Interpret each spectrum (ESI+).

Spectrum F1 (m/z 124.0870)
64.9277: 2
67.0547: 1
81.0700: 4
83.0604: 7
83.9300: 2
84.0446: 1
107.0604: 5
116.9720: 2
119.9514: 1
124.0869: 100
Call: The ion is C6H10N3+. RT = 2.2 min

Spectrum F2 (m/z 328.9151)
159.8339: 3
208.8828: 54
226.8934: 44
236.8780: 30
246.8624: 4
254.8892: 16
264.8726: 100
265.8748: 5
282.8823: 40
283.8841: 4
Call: Likely inorganic or metal-containing ion. Estimated probability 0.80. RT = 2.2 min

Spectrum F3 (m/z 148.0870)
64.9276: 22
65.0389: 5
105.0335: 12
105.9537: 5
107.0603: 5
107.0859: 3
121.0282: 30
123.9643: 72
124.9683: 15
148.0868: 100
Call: Ion C8H10N3+, likely [M+H]+ of C8H9N3; structure open. Some main peaks are unassigned, so the spectrum may be mixed. RT = 2.5 min

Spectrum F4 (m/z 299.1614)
55.0547: 51 <C4H7+>
57.0704: 94 <C4H9+>
83.0857: 36 <C6H11+>
98.9842: 23 <H4O4P+>
101.0962: 68 <C6H13O+>
199.0727: 100 <C6H16O5P+>
281.0513: 27
282.2780: 70
283.0284: 40
299.1609: 25 <C12H28O6P+ precursor>
Call: [M+H]+ of C12H27O6P; probably Bis(2-butoxyethyl) hydrogen phosphate, CCCCOCCOP(=O)(O)OCCOCCCC or a near isomer. Likely class: Organic phosphoric acids and derivatives. Estimated probability 0.81. RT = 2.6 min.
Structure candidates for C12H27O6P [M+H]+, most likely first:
- Bis(2-butoxyethyl) hydrogen phosphate, CCCCOCCOP(=O)(O)OCCOCCCC: 0.46
- bis[2-(2-methylpropoxy)ethyl] hydrogen phosphate, CC(C)COCCOP(=O)(O)OCCOCC(C)C: 0.05
- other: 0.49

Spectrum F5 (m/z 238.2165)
75.9319: 2
95.0852: 3 <C7H11+>
107.0852: 4 <C8H11+>
115.0012: 3
131.9743: 6
140.1066: 11 <C8H14NO+>
154.1231: 4 <C9H16NO+>
155.9746: 12
196.1689: 4 <C12H22NO+>
238.2165: 100 <C15H28NO+ precursor>
Call: Ion formula probably C15H28NO+. Estimated probability 0.51. RT = 2.4 min.
Structure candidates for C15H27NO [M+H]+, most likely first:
- N-(cyclopropylmethyl)undec-10-enamide, C=CCCCCCCCCC(=O)NCC1CC1: 0.27
- other: 0.73

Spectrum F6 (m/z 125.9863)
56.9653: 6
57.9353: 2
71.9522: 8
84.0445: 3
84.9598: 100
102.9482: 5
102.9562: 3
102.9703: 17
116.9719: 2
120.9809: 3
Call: Probably not a sample metabolite as such: calcium adduct ion, CaC3H4NO2+. Estimated probability 0.65. RT = 2.2 min

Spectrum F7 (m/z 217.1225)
95.0490: 30 <C6H7O+>
107.0490: 13 <C7H7O+>
135.0803: 16 <C9H11O+>
135.9259: 38
152.9377: 10
153.9367: 44
161.0963: 31 <C11H13O+>
189.0916: 14 <C12H13O2+>
189.1268: 24 <C13H17O+>
217.1228: 100 <C14H17O2+ precursor>
Call: The ion is C14H17O2+. Estimated probability 1.00. RT = 2.4 min

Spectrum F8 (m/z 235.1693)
57.0704: 21 <C4H9+>
95.0855: 1
123.0438: 1 <C7H7O2+>
130.9665: 1
148.9768: 2
179.1066: 29 <C11H15O2+>
180.1100: 2
217.1954: 1
235.1693: 100 <C15H23O2+ precursor>
Call: [M+H]+ of C15H22O2; a weak lead is 3,5-Ditert-butyl-4-hydroxybenzaldehyde, CC(C)(C)c1cc(C=O)cc(C(C)(C)C)c1O or something close to it. Estimated probability 0.59. RT = 2.5 min.
Structure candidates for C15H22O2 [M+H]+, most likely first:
- 3,5-Ditert-butyl-4-hydroxybenzaldehyde, CC(C)(C)c1cc(C=O)cc(C(C)(C)C)c1O: 0.44
- 3,5-Di-tert-butylsalicylaldehyde, CC(C)(C)c1cc(C=O)c(O)c(C(C)(C)C)c1: 0.06
- other: 0.50

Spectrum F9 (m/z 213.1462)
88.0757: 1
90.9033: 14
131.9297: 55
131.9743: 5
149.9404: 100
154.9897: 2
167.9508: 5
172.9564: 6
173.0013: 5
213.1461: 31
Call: Likely inorganic or metal-containing ion. Estimated probability 0.80. RT = 2.3 min

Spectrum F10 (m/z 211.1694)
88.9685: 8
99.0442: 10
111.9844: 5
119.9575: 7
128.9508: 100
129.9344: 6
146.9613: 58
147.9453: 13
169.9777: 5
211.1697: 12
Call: The ion is C13H23O2+. A better scan would help confirm this. Some main peaks are unassigned, so the spectrum may be mixed. RT = 2.5 min

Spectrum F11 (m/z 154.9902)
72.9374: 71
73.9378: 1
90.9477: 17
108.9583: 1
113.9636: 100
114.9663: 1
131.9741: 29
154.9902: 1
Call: Likely inorganic or metal-containing ion. Estimated probability 0.80. RT = 2.2 min

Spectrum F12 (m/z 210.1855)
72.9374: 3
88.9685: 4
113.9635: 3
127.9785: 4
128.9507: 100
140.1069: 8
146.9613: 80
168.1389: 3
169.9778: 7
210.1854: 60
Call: Likely inorganic or metal-containing ion. Estimated probability 0.80. RT = 2.3 min

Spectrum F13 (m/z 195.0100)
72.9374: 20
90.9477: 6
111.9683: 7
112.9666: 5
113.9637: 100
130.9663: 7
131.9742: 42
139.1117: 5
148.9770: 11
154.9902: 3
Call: Likely inorganic or metal-containing ion. Estimated probability 0.80. RT = 2.5 min

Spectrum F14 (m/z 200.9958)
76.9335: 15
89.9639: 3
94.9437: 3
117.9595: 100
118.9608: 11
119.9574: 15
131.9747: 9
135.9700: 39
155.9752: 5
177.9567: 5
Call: Likely inorganic or metal-containing ion. Estimated probability 0.80. RT = 2.2 min

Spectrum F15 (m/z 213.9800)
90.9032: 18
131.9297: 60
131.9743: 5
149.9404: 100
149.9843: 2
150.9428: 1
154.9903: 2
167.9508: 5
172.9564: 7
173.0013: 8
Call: Likely inorganic or metal-containing ion. Estimated probability 0.80. RT = 2.2 min

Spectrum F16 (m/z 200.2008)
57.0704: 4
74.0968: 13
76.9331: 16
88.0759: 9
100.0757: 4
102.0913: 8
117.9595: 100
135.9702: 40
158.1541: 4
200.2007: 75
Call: Ion C12H26NO+, likely [M+H]+ of C12H25NO; structure open. Some main peaks are unassigned, so the spectrum may be mixed. RT = 2.5 min

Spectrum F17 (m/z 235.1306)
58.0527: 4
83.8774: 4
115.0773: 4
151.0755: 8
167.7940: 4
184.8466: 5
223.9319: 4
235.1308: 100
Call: Ion formula probably C12H20NaO3+. Another ion of the same compound would help confirm this. RT = 2.2 min

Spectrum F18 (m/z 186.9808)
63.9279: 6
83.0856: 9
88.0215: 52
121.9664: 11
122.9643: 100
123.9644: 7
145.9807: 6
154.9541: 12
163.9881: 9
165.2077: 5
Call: Likely inorganic or metal-containing ion. A better scan would help confirm this. Estimated probability 0.77. RT = 2.5 min

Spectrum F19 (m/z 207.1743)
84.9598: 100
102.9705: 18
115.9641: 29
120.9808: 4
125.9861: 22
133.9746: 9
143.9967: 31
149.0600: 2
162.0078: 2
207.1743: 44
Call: Ion formula probably C14H23O+. The call may need more than this one scan. Some main peaks are unassigned, so the spectrum may be mixed. RT = 2.2 min

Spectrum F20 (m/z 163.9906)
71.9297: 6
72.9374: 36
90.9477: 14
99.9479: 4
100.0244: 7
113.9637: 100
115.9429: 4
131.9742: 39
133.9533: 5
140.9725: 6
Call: Likely inorganic or metal-containing ion. Estimated probability 0.80. RT = 2.4 min

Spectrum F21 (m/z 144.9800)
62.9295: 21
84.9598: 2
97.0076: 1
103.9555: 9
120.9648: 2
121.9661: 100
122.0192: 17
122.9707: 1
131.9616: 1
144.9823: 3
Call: Likely inorganic or metal-containing ion. Estimated probability 0.80. RT = 2.2 min

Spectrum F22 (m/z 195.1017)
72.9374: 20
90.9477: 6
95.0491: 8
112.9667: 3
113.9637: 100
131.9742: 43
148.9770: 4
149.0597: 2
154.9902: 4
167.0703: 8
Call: Ion formula probably C11H15O3+. Some main peaks are unassigned, so the spectrum may be mixed. RT = 2.5 min

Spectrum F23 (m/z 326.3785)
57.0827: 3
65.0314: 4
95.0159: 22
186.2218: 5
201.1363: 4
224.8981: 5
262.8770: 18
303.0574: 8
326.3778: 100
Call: Ion formula probably C22H48N+. RT = 2.5 min

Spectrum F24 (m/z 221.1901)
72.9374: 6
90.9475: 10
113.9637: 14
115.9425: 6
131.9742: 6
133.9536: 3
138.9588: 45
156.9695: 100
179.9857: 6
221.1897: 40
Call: Likely inorganic or metal-containing ion. Estimated probability 0.80. RT = 2.2 min

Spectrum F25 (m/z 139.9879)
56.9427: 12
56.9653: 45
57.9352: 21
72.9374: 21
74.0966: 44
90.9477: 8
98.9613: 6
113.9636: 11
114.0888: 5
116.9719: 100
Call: Likely inorganic or metal-containing ion. Estimated probability 0.80. RT = 2.2 min

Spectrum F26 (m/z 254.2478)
57.0703: 12 <C4H9+>
60.0448: 5 <C2H6NO+>
69.0702: 14 <C5H9+>
83.0857: 7 <C6H11+>
100.0755: 11 <C5H10NO+>
111.1168: 5 <C8H15+>
151.1480: 3 <C11H19+>
195.1380: 18
212.2376: 19 <C14H30N+>
254.2479: 100 <C16H32NO+ precursor>
Call: Ion C16H32NO+, likely [M+H]+ of C16H31NO; structure open. Estimated probability 0.73. RT = 2.3 min.
Structure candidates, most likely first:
- N-tetradec-1-enylacetamide, CCCCCCCCCCCCC=CNC(C)=O as [M+H]+: 0.23
- N-(3-hydroxytetradecan-2-yl)acetamide, CCCCCCCCCCCC(O)C(C)NC(C)=O as [M+H-H2O]+: 0.03
- other: 0.74

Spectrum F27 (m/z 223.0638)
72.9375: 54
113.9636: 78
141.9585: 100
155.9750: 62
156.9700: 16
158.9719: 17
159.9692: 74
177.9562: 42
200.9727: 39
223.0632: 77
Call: Likely inorganic or metal-containing ion. Estimated probability 0.80. RT = 2.3 min

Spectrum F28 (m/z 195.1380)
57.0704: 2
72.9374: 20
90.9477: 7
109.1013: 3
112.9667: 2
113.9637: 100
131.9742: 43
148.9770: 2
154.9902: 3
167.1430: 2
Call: Ion C12H19O2+, likely [M+H]+ of C12H18O2; structure open. Some main peaks are unassigned, so the spectrum may be mixed. RT = 2.3 min

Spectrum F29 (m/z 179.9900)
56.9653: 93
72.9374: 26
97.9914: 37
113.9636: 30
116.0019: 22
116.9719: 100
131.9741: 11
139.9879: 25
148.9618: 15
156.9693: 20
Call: Likely inorganic or metal-containing ion. Estimated probability 0.80. RT = 2.2 min

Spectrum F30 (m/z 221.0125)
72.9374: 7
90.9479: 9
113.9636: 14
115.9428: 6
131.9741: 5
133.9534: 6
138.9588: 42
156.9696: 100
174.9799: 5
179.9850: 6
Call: Likely inorganic or metal-containing ion. Estimated probability 0.80. RT = 2.3 min

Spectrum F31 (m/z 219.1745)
57.0704: 20 <C4H9+>
111.9684: 1
135.0802: 1 <C9H11O+>
135.1172: 1 <C10H15+>
136.9639: 4
154.9739: 12
163.1116: 6 <C11H15O+>
177.1270: 1 <C12H17O+>
203.1438: 4 <C14H19O+>
219.1746: 100 <C15H23O+ precursor>
Call: Ion C15H23O+, likely [M+H]+ of C15H22O; structure open. Estimated probability 0.85. RT = 2.6 min.
Structure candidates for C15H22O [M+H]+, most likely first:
- 3,5-Di-tert-butylbenzaldehyde, CC(C)(C)c1cc(C=O)cc(C(C)(C)C)c1: 0.22
- C=C1C=C(C(C)(C)C)C(=O)C(C(C)(C)C)=C1: 0.10
- other: 0.68

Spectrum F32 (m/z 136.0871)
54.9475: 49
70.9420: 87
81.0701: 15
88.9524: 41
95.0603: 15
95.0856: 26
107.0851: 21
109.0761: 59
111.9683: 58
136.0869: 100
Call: The ion is C7H10N3+. A better scan would help confirm this. RT = 2.5 min

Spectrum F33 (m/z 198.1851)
74.9379: 11
91.0542: 5 <C7H7+>
92.9481: 3
102.0913: 16 <C5H12NO+>
113.9635: 6
115.9643: 75
116.9614: 5
133.9753: 22
158.1540: 100 <C9H20NO+>
198.1852: 4 <C12H24NO+ precursor>
Call: Ion formula probably C12H24NO+. A better scan would help confirm this. Estimated probability 0.88. RT = 2.3 min

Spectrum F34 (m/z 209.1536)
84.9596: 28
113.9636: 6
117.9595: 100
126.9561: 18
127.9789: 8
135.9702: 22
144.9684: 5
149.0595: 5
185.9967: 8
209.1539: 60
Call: Likely inorganic or metal-containing ion. Estimated probability 0.80. RT = 2.2 min

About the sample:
Acquired on: Q Exactive
Run type: blank
Method: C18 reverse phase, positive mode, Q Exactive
Project: ONR Primary - Stool
